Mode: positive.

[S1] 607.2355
1. {87.0439, 38} C4H7O2+
2. {89.0596, 69} C4H9O2+
3. {103.0389, 25} C4H7O3+
4. {113.0595, 6} C6H9O2+
5. {131.0699, 9} C6H11O3+
6. {133.0858, 52} C6H13O3+
7. {147.0652, 6} C6H11O4+
8. {177.1118, 15} C8H17O4+
9. {181.0500, 9} C9H9O4+
10. {189.0519, 6} C9H10NaO3+
11. {249.1124, 8} C14H17O4+
12. {273.0946, 19} C10H18NaO7+
13. {435.1214, 15}
14. {445.1783, 15}
15. {492.3513, 40}
16. {493.3540, 12}
17. {592.2123, 6}
18. {607.2352, 1000} precursor
Annotation: Best ion formula, uncertain: C28H40NaO13+. Retention 191 s.

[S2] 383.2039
1. {84.0442, 14}
2. {99.0440, 21} C5H7O2+
3. {109.0646, 13} C7H9O+
4. {123.0424, 24} C5H8NaO2+
5. {167.0678, 14} C7H12NaO3+
6. {181.0493, 124} C9H9O4+
7. {181.0833, 13} C8H14NaO3+
8. {211.0941, 21} C9H16NaO4+
9. {223.0944, 17} C10H16NaO4+
10. {241.1045, 30} C10H18NaO5+
11. {251.1249, 47} C12H20NaO4+
12. {283.1513, 15} C13H24NaO5+
13. {301.1321, 15}
14. {325.1618, 23} C15H26NaO6+ loss of C3H6O
15. {353.1905, 12}
16. {365.1937, 109} C18H30NaO6+ loss of H2O
17. {366.1956, 12}
18. {383.2038, 1000} precursor
Annotation: Ion C18H32NaO7+, likely [M+Na]+ of C18H32O7; structure open. Retention 192 s.

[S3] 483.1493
1. {85.0283, 26}
2. {140.0466, 27}
3. {151.0388, 92} C8H7O3+
4. {153.1272, 61} C10H17O+
5. {181.0493, 1000} C9H9O4+
6. {182.0528, 60}
7. {199.0596, 36}
8. {203.0701, 31}
9. {207.0648, 29}
10. {231.0649, 109} C13H11O4+
11. {283.0809, 23}
12. {325.0914, 31}
13. {443.1677, 30}
Annotation: [M+H]+ of C22H26O12; a weak lead is COc1cc(OC2OC(COC(=O)c3cc(OC)c(O)c(OC)c3)C(O)C(O)C2O)ccc1O or something close to it. Class: Tannins. Retention 192 s.
Structure candidates for C22H26O12 [M+H]+, most likely first: COc1cc(OC2OC(COC(=O)c3cc(OC)c(O)c(OC)c3)C(O)C(O)C2O)ccc1O 0.16; 4-Hydroxy-2-methoxyphenol 1-O-(6-O-syringoyl)glucoside, COc1cc(O)ccc1OC1OC(COC(=O)c2cc(OC)c(O)c(OC)c2)C(O)C(O)C1O 0.04; not listed 0.80

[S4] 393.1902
1. {125.0959, 37}
2. {133.0648, 32}
3. {137.0595, 160} C8H9O2+
4. {149.0231, 168} C8H5O3+
5. {150.0266, 99}
6. {151.0751, 76} C9H11O2+
7. {161.0593, 69} C10H9O2+
8. {163.0751, 79} C10H11O2+
9. {167.0700, 172} C9H11O3+
10. {177.0907, 1000} C11H13O2+
11. {178.0944, 63}
12. {193.0857, 530} C11H13O3+
13. {194.0895, 39}
14. {195.1012, 120} C11H15O3+
15. {221.1169, 79} C13H17O3+
16. {260.1501, 526}
17. {261.1534, 111}
18. {393.1862, 294} precursor
Annotation: Ion C21H29O7+, likely [M+H]+ of C21H28O7; structure open. Retention 197 s.

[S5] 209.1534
1. {55.0181, 461} C3H3O+
2. {71.0491, 469} C4H7O+
3. {85.0647, 214} C5H9O+
4. {93.0698, 224} C7H9+
5. {99.0440, 522} C5H7O2+
6. {109.1011, 271} C8H13+
7. {121.1010, 199} C9H13+ loss of C4H8O2
8. {123.0803, 902} C8H11O+ loss of C5H10O
9. {133.1010, 456} C10H13+ loss of C3H8O2
10. {135.0803, 205} C9H11O+ loss of C4H10O
11. {149.0596, 281}
12. {149.1323, 205} C11H17+ loss of C2H4O2
13. {151.1116, 1000} C10H15O+ loss of C3H6O
14. {173.1323, 253} C13H17+ loss of 2 H2O
15. {177.0544, 654}
16. {191.0701, 310}
17. {191.1428, 323} C13H19O+ loss of H2O
18. {209.1533, 651} precursor
Annotation: Ion C13H21O2+, likely [M+H]+ of C13H20O2; structure open. Retention 198 s.
Structure candidates for C13H20O2 [M+H]+, most likely first: CC(=O)C=CC12OC1(C)CCCC2(C)C 0.22; 3,5,5-trimethyl-4-(3-oxobutyl)cyclohex-2-en-1-one, CC(=O)CCC1C(C)=CC(=O)CC1(C)C 0.09; not listed 0.69

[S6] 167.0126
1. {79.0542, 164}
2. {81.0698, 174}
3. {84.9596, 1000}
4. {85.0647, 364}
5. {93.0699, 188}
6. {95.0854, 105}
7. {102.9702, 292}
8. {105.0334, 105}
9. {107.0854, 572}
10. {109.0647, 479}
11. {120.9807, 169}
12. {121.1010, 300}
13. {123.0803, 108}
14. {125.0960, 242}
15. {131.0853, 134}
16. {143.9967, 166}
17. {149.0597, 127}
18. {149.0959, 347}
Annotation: Reads as inorganic or metal-containing ion. This scan alone may not settle the call. Retention 199 s.

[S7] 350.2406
1. {85.0647, 17} C5H9O+
2. {87.0440, 20} C4H7O2+
3. {93.0699, 18} C7H9+
4. {95.0493, 22} C6H7O+
5. {99.0440, 38} C5H7O2+
6. {114.0913, 122} C6H12NO+
7. {121.1010, 17} C9H13+
8. {149.0965, 19} C10H13O+
9. {153.1272, 45} C10H17O+
10. {181.0491, 26}
11. {187.0960, 23}
12. {229.1429, 22}
13. {230.1468, 45} C8H21N3NaO3+
14. {293.1408, 24}
15. {293.1731, 23}
16. {333.1663, 30}
17. {333.2041, 24}
18. {350.2403, 1000} precursor
Annotation: Best ion formula, uncertain: C17H33N3NaO3+. Another ion of the same compound would help confirm this. Retention 199 s.

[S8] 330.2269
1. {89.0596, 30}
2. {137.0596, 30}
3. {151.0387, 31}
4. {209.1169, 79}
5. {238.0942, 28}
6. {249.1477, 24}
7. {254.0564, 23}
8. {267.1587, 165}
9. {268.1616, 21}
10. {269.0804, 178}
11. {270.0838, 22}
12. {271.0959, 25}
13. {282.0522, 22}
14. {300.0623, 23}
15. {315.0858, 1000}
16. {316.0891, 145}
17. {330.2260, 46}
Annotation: Best ion formula, uncertain: C17H32NO5+. This scan alone may not settle the call. Some main peaks are unassigned, so the spectrum may be mixed. Retention 204 s.

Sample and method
Source given for the study: built environment
MS platform: Q Exactive
Study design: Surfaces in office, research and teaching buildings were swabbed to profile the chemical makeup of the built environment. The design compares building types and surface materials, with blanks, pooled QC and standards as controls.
Extract: 50% ethanol
Material: linoleum surface swab
Surface location: floor_Office
Method: C18 positive ESI Q Exactive Plus
Setting: research building
Dataset: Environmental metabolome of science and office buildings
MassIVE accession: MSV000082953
